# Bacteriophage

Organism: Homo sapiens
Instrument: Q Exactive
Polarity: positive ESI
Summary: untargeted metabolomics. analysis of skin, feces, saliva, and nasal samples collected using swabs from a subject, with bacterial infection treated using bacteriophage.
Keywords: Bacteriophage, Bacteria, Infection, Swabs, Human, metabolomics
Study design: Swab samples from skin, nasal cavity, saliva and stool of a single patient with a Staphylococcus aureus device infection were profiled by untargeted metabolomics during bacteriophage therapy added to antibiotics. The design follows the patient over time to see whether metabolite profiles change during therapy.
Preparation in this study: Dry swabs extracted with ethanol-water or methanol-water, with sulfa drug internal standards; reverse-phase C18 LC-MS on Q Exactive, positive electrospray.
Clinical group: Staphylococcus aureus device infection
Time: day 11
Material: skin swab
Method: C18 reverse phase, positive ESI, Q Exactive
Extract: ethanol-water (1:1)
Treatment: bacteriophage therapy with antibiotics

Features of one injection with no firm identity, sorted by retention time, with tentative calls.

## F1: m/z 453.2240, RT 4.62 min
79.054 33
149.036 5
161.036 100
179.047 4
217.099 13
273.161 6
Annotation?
Tentative formulas, best first: C20H38O9P+ (score 0.57, explains 100%); C25H34NaO6+ (score 0.23, explains 100%). The first would be C20H37O9P as [M+H]+. If C20H38O9P+: assigned ions: 273.161 C14H26O3P+, 217.099 C10H18O3P+, 179.047 C6H12O4P+, 161.036 C6H10O3P+, 149.036 C5H10O3P+, 79.054 C6H7+.

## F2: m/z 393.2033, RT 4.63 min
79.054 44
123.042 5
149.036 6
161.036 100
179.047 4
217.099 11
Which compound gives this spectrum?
Tentative formulas, best first: C18H34O7P+ (score 0.46, explains 95%); C23H30NaO4+ (score 0.11, explains 100%). Fragments with one fitting formula: 79.054 C6H7+.

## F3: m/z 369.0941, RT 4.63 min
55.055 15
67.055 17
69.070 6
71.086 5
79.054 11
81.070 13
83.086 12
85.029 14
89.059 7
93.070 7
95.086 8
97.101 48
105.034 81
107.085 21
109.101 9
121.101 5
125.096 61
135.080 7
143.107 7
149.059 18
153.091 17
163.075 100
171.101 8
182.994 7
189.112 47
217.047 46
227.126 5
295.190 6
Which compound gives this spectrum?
Tentative formulas, best first: C13H22O10P+ (score 0.66, explains 100%); C18H18NaO7+ (score 0.28, explains 100%). If C13H22O10P+: fragment formulas: 217.047 C5H14O7P+, 189.112 C9H17O4+, 171.101 C9H15O3+, 163.075 C10H11O2+, 153.091 C9H13O2+, 149.059 C9H9O2+, 143.107 C8H15O2+, 135.080 C9H11O+, 125.096 C8H13O+, 121.101 C9H13+, 109.101 C8H13+, 107.085 C8H11+, 105.034 C7H5O+, 97.101 C7H13+, 95.086 C7H11+, 93.070 C7H9+, 89.059 C4H9O2+, 85.029 C4H5O2+, 83.086 C6H11+, 81.070 C6H9+, 79.054 C6H7+, 71.086 C5H11+, 69.070 C5H9+, 67.055 C5H7+, 55.055 C4H7+.

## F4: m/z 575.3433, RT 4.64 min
55.055 16 C4H7+
67.055 10 C5H7+
69.034 4 C4H5O+
79.054 10 C6H7+
81.070 8 C6H9+
83.086 17 C6H11+
93.070 4 C7H9+
97.101 71 C7H13+
107.085 18 C8H11+
125.096 100 C8H13O+
135.080 8 C9H11O+
143.107 12 C8H15O2+
153.091 14 C9H13O2+
171.102 17 C9H15O3+
189.112 93 C9H17O4+
227.128 73 C12H19O4+
245.138 20 C12H21O5+
369.227 34 C20H33O6+
387.237 40 C20H35O7+
397.222 8 C21H33O7+
415.233 21 C21H35O8+
539.320 9 C29H47O9+ (loss of 2 H2O)
557.334 7 C29H49O10+ (loss of H2O)
Which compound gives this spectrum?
Tentative composition C29H51O11+.

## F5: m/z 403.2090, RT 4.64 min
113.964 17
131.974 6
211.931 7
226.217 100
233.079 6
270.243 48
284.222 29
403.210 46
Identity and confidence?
Tentative composition C21H32NaO6+. A better scan would help confirm this. Much of the strong signal is not assigned to this ion.

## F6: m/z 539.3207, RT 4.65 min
55.055 24 C4H7+
59.050 6 C3H7O+
67.055 20 C5H7+
79.054 14 C6H7+
81.070 12 C6H9+
83.086 19 C6H11+
89.060 10 C4H9O2+
93.070 13 C7H9+
95.086 8 C7H11+
97.101 65 C7H13+
107.085 31 C8H11+
109.065 7 C7H9O+
109.101 12 C8H13+
125.096 100 C8H13O+
131.086 5 C10H11+
133.086 6 C6H13O3+
135.081 10 C9H11O+
143.107 9 C8H15O2+
147.116 6 C11H15+
153.091 33 C9H13O2+
171.101 16 C9H15O3+
189.112 98 C9H17O4+
227.128 33 C12H19O4+
245.137 6
277.179 5 C17H25O3+
369.228 12 C20H33O6+
397.221 5 C21H33O7+
539.318 23 C29H47O9+ (precursor)
What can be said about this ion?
Tentative composition C29H47O9+. This ion alone may not settle the call. (p = 0.89)

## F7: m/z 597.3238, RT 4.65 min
55.055 7 C4H7+
67.055 3 C5H7+
79.054 5 C6H7+
81.070 4 C6H9+
83.086 12 C6H11+
89.060 4 C4H9O2+
97.101 24 C7H13+
107.085 11 C8H11+
125.096 29 C8H13O+
143.106 3 C8H15O2+
153.091 3 C9H13O2+
171.101 3 C9H15O3+
183.099 13 C8H16NaO3+
189.112 20 C9H17O4+
211.094 41 C9H16NaO4+
227.128 22 C12H19O4+
249.110 7 C12H18NaO4+
321.370 2
342.173 3
343.882 2
351.247 2
359.048 2
378.096 2
387.238 4 C20H35O7+
409.219 53 C20H34NaO7+
437.215 17 C21H34NaO8+
597.324 100 C29H50NaO11+ (precursor)
Identity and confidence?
Tentative composition C29H50NaO11+.

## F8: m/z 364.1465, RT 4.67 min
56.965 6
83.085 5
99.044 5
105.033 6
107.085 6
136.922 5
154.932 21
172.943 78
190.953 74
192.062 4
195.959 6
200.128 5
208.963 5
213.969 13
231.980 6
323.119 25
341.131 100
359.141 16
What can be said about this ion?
Reads as metal adduct ion. (p = 0.54)

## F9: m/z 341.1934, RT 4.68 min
55.055 11 C4H7+
67.055 9 C5H7+
69.070 13 C5H9+
81.070 7 C6H9+
83.086 14 C6H11+
95.049 6 C6H7O+
95.086 21 C7H11+
97.101 10 C7H13+
101.071 8
105.034 26 C7H5O+
107.085 9 C8H11+
109.101 18 C8H13+
111.080 8 C7H11O+
119.085 9 C9H11+
123.080 8 C8H11O+
129.066 37
133.101 10 C10H13+
135.117 7 C10H15+
137.096 8 C9H13O+
149.060 33 C9H9O2+
163.075 8 C10H11O2+
190.953 9
195.174 30 C13H23O+
225.112 8
269.136 16 C12H22NaO5+ (loss of C4H8O)
305.211 8
323.239 6
341.194 100 C16H30NaO6+ (precursor)
Identity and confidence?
Ion C16H30NaO6+, likely [M+Na]+ of C16H30O6; structure open. A better scan would help confirm this. (p = 0.72)

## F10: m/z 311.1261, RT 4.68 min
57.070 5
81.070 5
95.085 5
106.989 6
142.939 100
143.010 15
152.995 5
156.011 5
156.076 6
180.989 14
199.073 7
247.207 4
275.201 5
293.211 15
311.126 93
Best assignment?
Fragments with one fitting formula: 156.076 C6H10N3O2+, 95.085 C7H11+, 81.070 C6H9+.

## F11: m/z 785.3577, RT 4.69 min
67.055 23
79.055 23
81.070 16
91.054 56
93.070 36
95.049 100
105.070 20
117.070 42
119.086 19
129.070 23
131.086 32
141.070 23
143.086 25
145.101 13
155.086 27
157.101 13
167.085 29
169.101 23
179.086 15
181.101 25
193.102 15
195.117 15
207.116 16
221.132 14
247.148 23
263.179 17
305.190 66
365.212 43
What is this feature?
Fragments with one fitting formula: 169.101 C13H13+, 157.101 C12H13+, 155.086 C12H11+, 145.101 C11H13+, 143.086 C11H11+, 141.070 C11H9+, 131.086 C10H11+, 129.070 C10H9+, 119.086 C9H11+, 117.070 C9H9+, 105.070 C8H9+, 95.049 C6H7O+, 93.070 C7H9+, 91.054 C7H7+, 81.070 C6H9+, 79.055 C6H7+, 67.055 C5H7+. Possible markers: 91.054 (benzyl or tropylium).

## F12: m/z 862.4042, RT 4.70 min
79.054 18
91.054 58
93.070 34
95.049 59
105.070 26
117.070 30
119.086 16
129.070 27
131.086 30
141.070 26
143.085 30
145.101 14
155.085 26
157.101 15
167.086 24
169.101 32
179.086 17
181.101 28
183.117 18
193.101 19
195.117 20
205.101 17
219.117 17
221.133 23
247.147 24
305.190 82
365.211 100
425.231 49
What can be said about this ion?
Fragments with one fitting formula: 169.101 C13H13+, 167.086 C13H11+, 157.101 C12H13+, 155.085 C12H11+, 145.101 C11H13+, 143.085 C11H11+, 141.070 C11H9+, 131.086 C10H11+, 129.070 C10H9+, 119.086 C9H11+, 117.070 C9H9+, 105.070 C8H9+, 95.049 C6H7O+, 93.070 C7H9+, 91.054 C7H7+, 79.054 C6H7+. Possible markers: 91.054 (benzyl or tropylium).

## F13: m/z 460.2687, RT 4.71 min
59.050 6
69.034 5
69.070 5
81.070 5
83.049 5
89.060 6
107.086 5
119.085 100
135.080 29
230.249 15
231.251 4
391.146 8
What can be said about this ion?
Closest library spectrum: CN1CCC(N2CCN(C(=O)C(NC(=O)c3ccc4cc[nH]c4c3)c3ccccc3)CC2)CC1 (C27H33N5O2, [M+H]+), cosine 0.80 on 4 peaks; too weak to name it. Tentative formulas, best first: C26H38NO6+ (score 0.70, explains 72%). If C26H38NO6+: main product ions: 135.080 C9H11O+, 119.085 C9H11+, 107.086 C8H11+, 83.049 C5H7O+, 81.070 C6H9+, 69.070 C5H9+, 69.034 C4H5O+, 59.050 C3H7O+.

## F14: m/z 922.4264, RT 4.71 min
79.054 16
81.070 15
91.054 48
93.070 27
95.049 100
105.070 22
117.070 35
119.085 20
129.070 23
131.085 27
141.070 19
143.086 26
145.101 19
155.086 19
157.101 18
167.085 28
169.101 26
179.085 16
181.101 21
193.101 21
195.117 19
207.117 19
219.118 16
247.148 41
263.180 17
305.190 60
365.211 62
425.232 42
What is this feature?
Fragments with one fitting formula: 169.101 C13H13+, 157.101 C12H13+, 155.086 C12H11+, 145.101 C11H13+, 143.086 C11H11+, 141.070 C11H9+, 131.085 C10H11+, 129.070 C10H9+, 119.085 C9H11+, 117.070 C9H9+, 105.070 C8H9+, 95.049 C6H7O+, 93.070 C7H9+, 91.054 C7H7+, 81.070 C6H9+, 79.054 C6H7+. Possible markers: 91.054 (benzyl or tropylium).

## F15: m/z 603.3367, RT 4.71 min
55.055 10 C4H7+
67.055 8 C5H7+
69.034 6 C4H5O+
69.070 4 C5H9+
79.054 7 C6H7+
81.070 8 C6H9+
83.086 14 C6H11+
89.060 4 C4H9O2+
97.101 48 C7H13+
107.085 14 C8H11+
125.096 70 C8H13O+
135.080 8 C9H11O+
143.107 5 C8H15O2+
153.091 24 C9H13O2+
171.101 15 C9H15O3+
189.112 64 C9H17O4+
227.128 100 C12H19O4+
245.138 8 C12H21O5+
379.212 9 C21H31O6+
397.221 39 C21H33O7+
415.232 47 C21H35O8+
567.314 6
585.330 6
Best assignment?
Tentative composition C30H51O12+.

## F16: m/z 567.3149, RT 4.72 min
55.055 9 C4H7+
67.055 7 C5H7+
79.054 5 C6H7+
81.070 6 C6H9+
83.086 9 C6H11+
89.060 8 C4H9O2+
93.070 5 C7H9+
97.101 36 C7H13+
107.085 12 C8H11+
109.101 5 C8H13+
125.096 41 C8H13O+
135.080 8 C9H11O+
153.091 100 C9H13O2+
163.076 6 C10H11O2+
171.101 6 C9H15O3+
189.112 31 C9H17O4+
227.128 31 C12H19O4+
305.175 8 C18H25O4+
379.210 20 C21H31O6+
397.221 7 C21H33O7+
567.317 8 C30H47O10+ (precursor)
Best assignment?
Tentative composition C30H47O10+. This ion alone may not settle the call. (p = 0.78)

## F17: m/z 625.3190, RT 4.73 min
55.055 8 C4H7+
65.043 4
67.055 7 C5H7+
81.070 10 C6H9+
83.086 12 C6H11+
89.060 5 C4H9O2+
93.070 8 C7H9+
97.101 22 C7H13+
107.085 6 C8H11+
109.101 6 C8H13+
125.096 44 C8H13O+
142.939 33
153.091 6 C9H13O2+
189.112 15 C9H17O4+
211.094 76 C9H16NaO4+
211.150 5
227.128 40 C12H19O4+
311.093 9
311.126 100
337.234 44 C18H34NaO4+
409.898 7
415.229 6 C19H36NaO8+
437.214 50 C21H34NaO8+
559.898 6
625.319 77 C30H50NaO12+ (precursor)
Best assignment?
Tentative composition C30H50NaO12+.

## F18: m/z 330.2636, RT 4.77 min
57.070 4 C4H9+
60.045 100 C2H6NO+
67.055 15 C5H7+
69.070 5 C5H9+
71.050 4 C4H7O+
74.061 4 C3H8NO+
81.070 14 C6H9+
83.086 8 C6H11+
91.054 6 C7H7+
93.070 6 C7H9+
95.085 10 C7H11+
107.086 7 C8H11+
109.101 13 C8H13+
111.080 6 C7H11O+
123.117 6 C9H15+
140.981 5
181.954 6
274.252 7
277.217 6
294.279 35
What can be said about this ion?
Ion C18H36NO4+, likely [M+H]+ of C18H35NO4; structure open. (p = 0.84)

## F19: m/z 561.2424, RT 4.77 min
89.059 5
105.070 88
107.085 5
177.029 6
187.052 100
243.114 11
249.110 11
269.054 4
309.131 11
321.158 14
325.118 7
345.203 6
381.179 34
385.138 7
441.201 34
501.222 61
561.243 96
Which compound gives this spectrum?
Neutral losses: C2H4O2 to 501.222, C6H12O6 to 381.179. Fragments with one fitting formula: 105.070 C8H9+.
